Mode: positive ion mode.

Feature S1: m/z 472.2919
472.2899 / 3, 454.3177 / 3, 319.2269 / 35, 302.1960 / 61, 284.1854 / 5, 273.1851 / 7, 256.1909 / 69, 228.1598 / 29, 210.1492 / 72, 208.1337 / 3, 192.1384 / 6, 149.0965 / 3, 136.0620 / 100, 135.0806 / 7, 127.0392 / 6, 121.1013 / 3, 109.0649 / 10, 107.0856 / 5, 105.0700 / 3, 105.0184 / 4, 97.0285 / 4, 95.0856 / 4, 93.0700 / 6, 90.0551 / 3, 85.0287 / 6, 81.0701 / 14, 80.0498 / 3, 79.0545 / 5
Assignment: Ion formula probably C25H38N5O4+. Confidence 0.63. RT 619 s.
Peak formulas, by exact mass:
79.0545 C6H7+
81.0701 C6H9+
85.0287 C4H5O2+
93.0700 C7H9+
105.0184 C3H5O4+
107.0856 C8H11+
109.0649 C7H9O+
127.0392 C6H7O3+
135.0806 C9H11O+
136.0620 C5H6N5+
192.1384 C12H18NO+
210.1492 C12H20NO2+
228.1598 C12H22NO3+
256.1909 C14H26NO3+
273.1851 C18H25O2+
284.1854 C15H26NO4+
319.2269 C20H31O3+
472.2899 C25H38N5O4+ (precursor)

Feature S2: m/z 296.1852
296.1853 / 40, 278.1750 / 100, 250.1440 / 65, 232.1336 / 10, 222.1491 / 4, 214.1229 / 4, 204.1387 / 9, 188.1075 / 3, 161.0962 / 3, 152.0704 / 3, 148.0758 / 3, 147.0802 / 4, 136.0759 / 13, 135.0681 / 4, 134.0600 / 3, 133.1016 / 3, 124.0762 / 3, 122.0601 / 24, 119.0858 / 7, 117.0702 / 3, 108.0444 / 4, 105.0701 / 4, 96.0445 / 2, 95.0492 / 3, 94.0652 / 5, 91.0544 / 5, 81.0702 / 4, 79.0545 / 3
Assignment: Ion formula probably C16H26NO4+. The call may need more than this one scan. Confidence 0.54. RT 619 s.
Peak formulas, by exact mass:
91.0544 C7H7+
119.0858 C9H11+
204.1387 C13H18NO+ loss of C3H8O3
232.1336 C14H18NO2+ loss of C2H8O2
250.1440 C14H20NO3+ loss of C2H6O
278.1750 C16H24NO3+ loss of H2O
296.1853 C16H26NO4+ (precursor)

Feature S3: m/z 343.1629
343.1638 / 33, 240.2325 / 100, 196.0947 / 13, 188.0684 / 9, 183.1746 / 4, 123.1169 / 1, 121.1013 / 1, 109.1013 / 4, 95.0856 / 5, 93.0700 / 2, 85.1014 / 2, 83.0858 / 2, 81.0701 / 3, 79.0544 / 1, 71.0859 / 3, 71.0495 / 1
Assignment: Ion C17H24N2NaO4+, likely [M+Na]+ of C17H24N2O4; structure open. Much of the strong signal is not assigned to this ion. RT 619 s.

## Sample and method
Species named by the depositors: Solanum lycopersicum
Instrument: Q Exactive
Study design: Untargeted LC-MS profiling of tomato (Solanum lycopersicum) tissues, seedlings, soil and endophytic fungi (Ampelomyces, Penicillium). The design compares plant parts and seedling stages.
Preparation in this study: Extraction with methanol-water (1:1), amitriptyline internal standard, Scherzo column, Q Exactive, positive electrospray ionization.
Extract: methanol-water (1:1)
Method: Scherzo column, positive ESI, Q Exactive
Material: soil
Dataset: Tomato Endophyte Positive Mode
Accession: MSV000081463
